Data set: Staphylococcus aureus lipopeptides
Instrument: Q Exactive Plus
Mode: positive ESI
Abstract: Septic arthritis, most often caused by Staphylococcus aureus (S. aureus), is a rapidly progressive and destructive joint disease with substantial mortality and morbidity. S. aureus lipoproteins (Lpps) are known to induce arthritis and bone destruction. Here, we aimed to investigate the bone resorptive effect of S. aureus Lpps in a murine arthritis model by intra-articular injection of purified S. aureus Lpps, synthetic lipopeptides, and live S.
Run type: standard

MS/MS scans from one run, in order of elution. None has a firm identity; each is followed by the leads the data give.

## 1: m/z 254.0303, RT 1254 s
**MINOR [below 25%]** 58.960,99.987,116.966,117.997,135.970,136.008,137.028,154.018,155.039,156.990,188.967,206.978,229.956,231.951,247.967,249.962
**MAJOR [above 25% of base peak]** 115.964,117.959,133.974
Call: Likely inorganic or metal-containing ion. Confidence 0.80.

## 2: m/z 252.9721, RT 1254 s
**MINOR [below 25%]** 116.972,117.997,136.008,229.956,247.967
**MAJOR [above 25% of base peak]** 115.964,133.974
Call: Likely inorganic or metal-containing ion. Confidence 0.80.

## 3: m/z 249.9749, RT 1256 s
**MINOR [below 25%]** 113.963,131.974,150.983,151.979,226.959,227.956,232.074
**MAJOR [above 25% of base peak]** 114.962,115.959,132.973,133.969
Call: Likely inorganic or metal-containing ion. Confidence 0.80.

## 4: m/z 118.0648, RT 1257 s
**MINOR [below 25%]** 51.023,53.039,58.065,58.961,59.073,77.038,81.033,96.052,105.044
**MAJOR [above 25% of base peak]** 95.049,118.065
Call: Ion formula probably C8H8N+.

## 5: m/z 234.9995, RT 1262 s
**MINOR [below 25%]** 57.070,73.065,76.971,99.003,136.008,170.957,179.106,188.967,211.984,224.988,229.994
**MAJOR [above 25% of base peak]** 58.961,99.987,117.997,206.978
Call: Likely inorganic or metal-containing ion. Confidence 0.80.

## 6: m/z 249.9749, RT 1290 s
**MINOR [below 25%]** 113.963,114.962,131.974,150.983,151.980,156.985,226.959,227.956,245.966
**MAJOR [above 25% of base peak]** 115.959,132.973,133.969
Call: Likely inorganic or metal-containing ion. Confidence 0.80.

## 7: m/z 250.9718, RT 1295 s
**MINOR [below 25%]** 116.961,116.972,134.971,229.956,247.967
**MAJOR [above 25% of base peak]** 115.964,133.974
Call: Likely inorganic or metal-containing ion. Confidence 0.80.

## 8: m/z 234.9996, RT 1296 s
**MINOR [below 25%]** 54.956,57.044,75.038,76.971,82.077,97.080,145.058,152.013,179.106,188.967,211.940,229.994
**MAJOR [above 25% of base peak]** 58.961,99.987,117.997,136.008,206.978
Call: Likely inorganic or metal-containing ion. Confidence 0.80.

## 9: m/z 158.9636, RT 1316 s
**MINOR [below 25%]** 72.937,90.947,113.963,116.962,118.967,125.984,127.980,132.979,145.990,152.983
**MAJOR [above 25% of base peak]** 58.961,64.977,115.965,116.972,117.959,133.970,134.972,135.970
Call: Likely inorganic or metal-containing ion. Confidence 0.65.

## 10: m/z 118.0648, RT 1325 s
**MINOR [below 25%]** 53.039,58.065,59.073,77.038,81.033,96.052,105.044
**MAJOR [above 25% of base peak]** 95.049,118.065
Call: Ion formula probably C8H8N+.

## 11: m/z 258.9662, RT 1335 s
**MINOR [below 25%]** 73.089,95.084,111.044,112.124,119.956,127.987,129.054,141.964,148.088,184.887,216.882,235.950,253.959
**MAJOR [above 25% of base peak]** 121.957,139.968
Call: Likely inorganic or metal-containing ion. Confidence 0.80.

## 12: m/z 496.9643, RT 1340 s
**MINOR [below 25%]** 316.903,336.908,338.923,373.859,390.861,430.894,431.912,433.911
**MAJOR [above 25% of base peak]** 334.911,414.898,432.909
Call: Likely inorganic or metal-containing ion. Confidence 0.80.

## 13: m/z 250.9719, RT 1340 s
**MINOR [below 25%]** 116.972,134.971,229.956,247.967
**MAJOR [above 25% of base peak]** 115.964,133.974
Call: Likely inorganic or metal-containing ion. Confidence 0.80.

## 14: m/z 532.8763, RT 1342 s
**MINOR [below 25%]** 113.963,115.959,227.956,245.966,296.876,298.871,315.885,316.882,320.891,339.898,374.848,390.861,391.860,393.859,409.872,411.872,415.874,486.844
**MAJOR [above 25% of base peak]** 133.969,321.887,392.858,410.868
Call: Likely inorganic or metal-containing ion. Confidence 0.80.

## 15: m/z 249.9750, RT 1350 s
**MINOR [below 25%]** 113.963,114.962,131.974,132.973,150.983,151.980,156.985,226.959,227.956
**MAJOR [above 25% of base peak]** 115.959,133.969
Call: Likely inorganic or metal-containing ion. Confidence 0.80.

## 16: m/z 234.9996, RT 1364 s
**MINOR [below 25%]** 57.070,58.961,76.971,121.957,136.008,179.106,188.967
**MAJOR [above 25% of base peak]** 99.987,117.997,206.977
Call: Likely inorganic or metal-containing ion. Confidence 0.80.

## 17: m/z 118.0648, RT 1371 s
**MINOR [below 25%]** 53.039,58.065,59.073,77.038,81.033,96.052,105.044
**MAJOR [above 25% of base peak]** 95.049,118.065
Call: Ion formula probably C8H8N+.

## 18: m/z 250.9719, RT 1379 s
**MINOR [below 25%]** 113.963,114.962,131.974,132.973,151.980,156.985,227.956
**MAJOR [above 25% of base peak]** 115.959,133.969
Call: Likely inorganic or metal-containing ion. Confidence 0.80.

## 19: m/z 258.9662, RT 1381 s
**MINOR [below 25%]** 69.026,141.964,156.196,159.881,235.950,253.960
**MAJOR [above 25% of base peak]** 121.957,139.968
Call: Likely inorganic or metal-containing ion. Confidence 0.80.

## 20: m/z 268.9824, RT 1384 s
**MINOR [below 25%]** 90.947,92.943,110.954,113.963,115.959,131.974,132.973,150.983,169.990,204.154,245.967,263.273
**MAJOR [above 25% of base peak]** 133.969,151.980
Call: Likely inorganic or metal-containing ion. Confidence 0.80.

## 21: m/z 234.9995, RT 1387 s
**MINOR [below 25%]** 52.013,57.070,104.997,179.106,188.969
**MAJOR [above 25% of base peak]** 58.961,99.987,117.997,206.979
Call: Likely inorganic or metal-containing ion. Confidence 0.80.

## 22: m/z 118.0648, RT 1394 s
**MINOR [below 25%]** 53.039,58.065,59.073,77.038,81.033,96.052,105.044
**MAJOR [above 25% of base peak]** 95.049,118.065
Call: Ion formula probably C8H8N+.
